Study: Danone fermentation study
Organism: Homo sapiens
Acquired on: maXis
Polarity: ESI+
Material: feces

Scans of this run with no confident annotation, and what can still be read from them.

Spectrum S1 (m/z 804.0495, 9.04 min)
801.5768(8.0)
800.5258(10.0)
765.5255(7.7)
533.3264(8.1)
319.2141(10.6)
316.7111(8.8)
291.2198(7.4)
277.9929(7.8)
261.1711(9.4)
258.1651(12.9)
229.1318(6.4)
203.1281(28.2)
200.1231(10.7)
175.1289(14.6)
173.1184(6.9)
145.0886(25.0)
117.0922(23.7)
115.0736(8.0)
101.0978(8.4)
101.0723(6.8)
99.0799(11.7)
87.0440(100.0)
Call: Low-mass fragments fit 87.0440 C4H7O2+. Formula: undetermined. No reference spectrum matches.

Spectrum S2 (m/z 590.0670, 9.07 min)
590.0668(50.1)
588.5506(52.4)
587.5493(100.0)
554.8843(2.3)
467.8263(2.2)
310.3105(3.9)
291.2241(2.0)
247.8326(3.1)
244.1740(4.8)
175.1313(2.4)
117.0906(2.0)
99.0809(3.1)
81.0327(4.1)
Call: Likely inorganic or metal-containing ion. A better scan would help confirm this. Confidence 0.78.

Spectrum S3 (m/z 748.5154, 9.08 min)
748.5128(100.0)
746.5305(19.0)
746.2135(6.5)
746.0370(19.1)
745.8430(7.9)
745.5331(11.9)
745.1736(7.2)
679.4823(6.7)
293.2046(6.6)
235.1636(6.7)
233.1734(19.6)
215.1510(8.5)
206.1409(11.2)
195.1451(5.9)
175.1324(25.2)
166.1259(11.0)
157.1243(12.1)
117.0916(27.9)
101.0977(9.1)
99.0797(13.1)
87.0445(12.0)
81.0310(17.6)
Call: Low-mass fragments fit 87.0445 C4H7O2+. Formula: undetermined. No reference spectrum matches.

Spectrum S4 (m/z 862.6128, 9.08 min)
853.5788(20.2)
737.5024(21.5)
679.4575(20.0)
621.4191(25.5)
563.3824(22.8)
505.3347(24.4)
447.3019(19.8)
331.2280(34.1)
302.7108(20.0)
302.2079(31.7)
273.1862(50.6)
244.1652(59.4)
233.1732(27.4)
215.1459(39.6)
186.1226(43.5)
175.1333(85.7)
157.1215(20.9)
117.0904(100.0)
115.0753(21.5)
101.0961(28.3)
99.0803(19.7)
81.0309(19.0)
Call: Low-mass fragments fit 115.0753 C6H11O2+, 101.0961 C6H13O+, 99.0803 C6H11O+. Formula: undetermined. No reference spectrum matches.

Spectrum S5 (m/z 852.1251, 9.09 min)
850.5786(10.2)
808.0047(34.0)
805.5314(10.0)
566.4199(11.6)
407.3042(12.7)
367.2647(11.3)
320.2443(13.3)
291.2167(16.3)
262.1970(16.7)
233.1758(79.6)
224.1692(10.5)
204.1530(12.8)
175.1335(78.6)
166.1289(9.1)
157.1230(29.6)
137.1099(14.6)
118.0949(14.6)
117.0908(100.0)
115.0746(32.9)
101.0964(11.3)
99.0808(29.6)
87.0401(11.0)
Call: Low-mass fragments fit 117.0908 C6H13O2+, 101.0964 C6H13O+, 99.0808 C6H11O+. Formula: undetermined. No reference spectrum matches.

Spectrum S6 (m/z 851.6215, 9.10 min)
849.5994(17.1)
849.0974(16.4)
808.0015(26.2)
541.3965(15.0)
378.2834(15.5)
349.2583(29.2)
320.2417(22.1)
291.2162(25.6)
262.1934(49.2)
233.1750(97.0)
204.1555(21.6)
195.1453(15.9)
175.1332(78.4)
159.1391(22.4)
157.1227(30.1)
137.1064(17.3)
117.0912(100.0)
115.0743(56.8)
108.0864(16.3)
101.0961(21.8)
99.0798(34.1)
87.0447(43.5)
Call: Low-mass fragments fit 157.1227 C9H17O2+, 117.0912 C6H13O2+, 101.0961 C6H13O+. Formula: undetermined. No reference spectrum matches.

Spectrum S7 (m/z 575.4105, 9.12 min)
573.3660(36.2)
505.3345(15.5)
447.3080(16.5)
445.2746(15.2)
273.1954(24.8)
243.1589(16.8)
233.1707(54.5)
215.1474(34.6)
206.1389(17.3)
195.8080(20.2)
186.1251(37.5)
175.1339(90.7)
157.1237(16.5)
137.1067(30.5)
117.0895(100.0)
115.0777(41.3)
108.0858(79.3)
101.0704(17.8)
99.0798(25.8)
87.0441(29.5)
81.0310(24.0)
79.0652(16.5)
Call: Low-mass fragments fit 137.1067 C8H13N2+, 101.0704 C4H9N2O+, 87.0441 C4H7O2+. Formula: undetermined. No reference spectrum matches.

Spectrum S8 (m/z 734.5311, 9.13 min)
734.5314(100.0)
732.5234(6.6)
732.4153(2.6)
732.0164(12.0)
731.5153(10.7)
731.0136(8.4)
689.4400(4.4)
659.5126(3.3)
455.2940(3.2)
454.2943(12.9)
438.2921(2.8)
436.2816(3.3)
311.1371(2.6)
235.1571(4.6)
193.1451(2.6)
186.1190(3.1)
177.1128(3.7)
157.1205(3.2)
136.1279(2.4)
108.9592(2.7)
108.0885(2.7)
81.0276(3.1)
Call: Ion formula probably C44H73NNaO6+. This ion alone may not settle the call.

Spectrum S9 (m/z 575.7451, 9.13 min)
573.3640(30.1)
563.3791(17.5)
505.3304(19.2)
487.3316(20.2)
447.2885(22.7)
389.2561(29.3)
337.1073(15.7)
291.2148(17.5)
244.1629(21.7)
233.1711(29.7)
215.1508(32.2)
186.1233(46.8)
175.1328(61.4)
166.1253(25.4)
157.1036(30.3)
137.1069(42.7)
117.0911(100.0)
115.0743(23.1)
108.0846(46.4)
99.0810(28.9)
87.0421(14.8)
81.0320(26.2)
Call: Low-mass fragments fit 137.1069 C8H13N2+, 117.0911 C6H13O2+, 99.0810 C6H11O+. Formula: undetermined. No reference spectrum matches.

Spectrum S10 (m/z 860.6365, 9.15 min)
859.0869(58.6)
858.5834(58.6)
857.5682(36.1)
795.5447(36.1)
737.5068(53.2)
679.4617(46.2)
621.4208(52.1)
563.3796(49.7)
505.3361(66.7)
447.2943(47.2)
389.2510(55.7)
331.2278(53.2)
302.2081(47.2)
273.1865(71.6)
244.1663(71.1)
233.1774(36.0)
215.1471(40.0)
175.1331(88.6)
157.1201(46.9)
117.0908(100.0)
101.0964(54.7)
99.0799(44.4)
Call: Low-mass fragments fit 117.0908 C6H13O2+, 101.0964 C6H13O+. Formula: undetermined. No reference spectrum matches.

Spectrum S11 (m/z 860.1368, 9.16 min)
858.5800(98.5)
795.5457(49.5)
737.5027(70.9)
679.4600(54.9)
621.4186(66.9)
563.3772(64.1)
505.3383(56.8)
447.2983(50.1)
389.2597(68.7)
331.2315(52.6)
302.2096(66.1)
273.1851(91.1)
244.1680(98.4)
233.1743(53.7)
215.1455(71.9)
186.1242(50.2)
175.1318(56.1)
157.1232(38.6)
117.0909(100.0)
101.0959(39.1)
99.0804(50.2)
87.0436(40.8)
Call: Low-mass fragments fit 117.0909 C6H13O2+, 101.0959 C6H13O+, 99.0804 C6H11O+, 87.0436 C4H7O2+. Formula: undetermined. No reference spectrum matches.

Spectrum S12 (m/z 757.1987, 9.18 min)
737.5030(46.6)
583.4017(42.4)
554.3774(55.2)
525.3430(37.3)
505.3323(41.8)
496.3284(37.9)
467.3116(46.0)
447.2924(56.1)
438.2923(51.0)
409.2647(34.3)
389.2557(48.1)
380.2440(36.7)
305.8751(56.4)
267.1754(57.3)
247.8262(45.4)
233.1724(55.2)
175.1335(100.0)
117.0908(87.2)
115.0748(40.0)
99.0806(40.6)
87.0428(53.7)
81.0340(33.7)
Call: Low-mass fragments fit 117.0908 C6H13O2+, 99.0806 C6H11O+, 81.0340 C5H5O+. Formula: undetermined. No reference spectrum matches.

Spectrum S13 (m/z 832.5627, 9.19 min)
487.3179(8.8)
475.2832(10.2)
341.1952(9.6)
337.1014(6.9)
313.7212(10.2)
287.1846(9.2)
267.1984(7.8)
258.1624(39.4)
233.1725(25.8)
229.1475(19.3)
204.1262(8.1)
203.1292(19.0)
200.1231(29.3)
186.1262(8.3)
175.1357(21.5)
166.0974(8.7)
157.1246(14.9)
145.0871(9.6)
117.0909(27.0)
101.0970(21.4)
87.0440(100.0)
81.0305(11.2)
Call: Low-mass fragments fit 166.0974 C8H12N3O+, 117.0909 C6H13O2+, 87.0440 C4H7O2+. Formula: undetermined. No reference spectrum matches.

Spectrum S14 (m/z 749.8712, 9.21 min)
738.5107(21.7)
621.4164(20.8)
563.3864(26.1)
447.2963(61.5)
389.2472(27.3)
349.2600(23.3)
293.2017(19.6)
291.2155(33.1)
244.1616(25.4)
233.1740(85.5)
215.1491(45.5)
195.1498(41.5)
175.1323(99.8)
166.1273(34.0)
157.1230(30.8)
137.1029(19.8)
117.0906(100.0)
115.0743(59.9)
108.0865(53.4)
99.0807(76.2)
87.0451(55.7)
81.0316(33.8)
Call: Low-mass fragments fit 117.0906 C6H13O2+, 99.0807 C6H11O+. Formula: undetermined. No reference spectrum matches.

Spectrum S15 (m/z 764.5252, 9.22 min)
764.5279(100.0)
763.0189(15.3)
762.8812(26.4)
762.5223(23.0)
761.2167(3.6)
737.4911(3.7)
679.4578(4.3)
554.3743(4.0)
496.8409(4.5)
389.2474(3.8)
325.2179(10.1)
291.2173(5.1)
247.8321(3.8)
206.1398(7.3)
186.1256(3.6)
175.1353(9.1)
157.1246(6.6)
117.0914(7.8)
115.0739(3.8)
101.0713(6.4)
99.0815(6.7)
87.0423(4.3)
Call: Low-mass fragments fit 117.0914 C6H13O2+, 101.0713 C4H9N2O+. Formula: undetermined. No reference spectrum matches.

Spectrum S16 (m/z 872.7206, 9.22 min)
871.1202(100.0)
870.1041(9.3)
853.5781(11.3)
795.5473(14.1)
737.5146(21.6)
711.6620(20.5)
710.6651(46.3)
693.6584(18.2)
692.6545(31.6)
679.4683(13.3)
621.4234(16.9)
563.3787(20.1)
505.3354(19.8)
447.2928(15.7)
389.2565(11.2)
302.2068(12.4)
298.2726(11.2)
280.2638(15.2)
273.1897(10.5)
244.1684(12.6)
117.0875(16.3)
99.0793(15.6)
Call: Ion formula probably C50H98NO10+.

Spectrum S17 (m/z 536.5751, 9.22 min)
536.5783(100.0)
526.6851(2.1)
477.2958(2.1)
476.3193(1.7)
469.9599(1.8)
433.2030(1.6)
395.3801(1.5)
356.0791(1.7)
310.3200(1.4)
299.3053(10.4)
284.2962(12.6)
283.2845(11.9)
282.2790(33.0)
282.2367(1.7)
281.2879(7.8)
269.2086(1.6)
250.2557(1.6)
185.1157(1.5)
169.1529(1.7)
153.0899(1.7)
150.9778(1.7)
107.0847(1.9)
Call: Ion formula probably C36H74NO+. A better scan would help confirm this.

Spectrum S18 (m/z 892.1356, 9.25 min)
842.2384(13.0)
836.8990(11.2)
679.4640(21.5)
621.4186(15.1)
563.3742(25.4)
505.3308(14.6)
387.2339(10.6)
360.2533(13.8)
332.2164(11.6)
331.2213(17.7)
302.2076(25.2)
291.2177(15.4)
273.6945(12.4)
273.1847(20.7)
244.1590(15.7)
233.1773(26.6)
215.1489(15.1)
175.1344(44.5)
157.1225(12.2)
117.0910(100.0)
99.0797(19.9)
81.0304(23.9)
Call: Low-mass fragments fit 157.1225 C9H17O2+, 117.0910 C6H13O2+. Formula: undetermined. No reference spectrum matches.

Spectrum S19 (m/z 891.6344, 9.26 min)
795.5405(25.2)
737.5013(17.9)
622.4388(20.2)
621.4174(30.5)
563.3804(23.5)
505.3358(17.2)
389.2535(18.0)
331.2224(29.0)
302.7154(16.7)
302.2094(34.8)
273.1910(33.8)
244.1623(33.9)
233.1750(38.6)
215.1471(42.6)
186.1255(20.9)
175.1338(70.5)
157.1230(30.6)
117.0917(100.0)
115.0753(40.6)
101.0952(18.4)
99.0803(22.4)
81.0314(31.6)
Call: Low-mass fragments fit 115.0753 C6H11O2+, 99.0803 C6H11O+. Formula: undetermined. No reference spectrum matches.

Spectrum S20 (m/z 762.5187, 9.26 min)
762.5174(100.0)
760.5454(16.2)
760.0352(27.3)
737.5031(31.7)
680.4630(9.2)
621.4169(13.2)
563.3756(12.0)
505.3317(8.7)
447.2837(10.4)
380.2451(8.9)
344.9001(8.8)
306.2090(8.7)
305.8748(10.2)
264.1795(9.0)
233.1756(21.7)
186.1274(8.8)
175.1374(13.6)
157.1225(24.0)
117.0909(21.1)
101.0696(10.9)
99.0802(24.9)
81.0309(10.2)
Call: Low-mass fragments fit 157.1225 C9H17O2+, 117.0909 C6H13O2+, 99.0802 C6H11O+. Formula: undetermined. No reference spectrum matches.

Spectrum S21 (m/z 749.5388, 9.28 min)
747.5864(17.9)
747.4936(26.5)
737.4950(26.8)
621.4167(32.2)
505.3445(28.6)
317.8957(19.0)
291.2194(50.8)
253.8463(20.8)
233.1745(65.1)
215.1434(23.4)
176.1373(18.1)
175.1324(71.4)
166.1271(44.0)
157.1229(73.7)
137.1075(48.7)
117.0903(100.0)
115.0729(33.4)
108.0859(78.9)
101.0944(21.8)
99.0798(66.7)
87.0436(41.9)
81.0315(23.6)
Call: Low-mass fragments fit 137.1075 C8H13N2+, 87.0436 C4H7O2+. Formula: undetermined. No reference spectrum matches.

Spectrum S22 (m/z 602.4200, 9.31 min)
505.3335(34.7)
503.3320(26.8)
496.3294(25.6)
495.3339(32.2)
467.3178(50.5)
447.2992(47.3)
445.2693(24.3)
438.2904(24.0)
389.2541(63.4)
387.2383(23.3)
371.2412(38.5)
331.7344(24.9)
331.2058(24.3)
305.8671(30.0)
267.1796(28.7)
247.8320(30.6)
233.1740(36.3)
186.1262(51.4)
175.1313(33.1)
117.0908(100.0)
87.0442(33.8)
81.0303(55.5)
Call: Low-mass fragments fit 117.0908 C6H13O2+, 87.0442 C4H7O2+. Formula: undetermined. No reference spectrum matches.
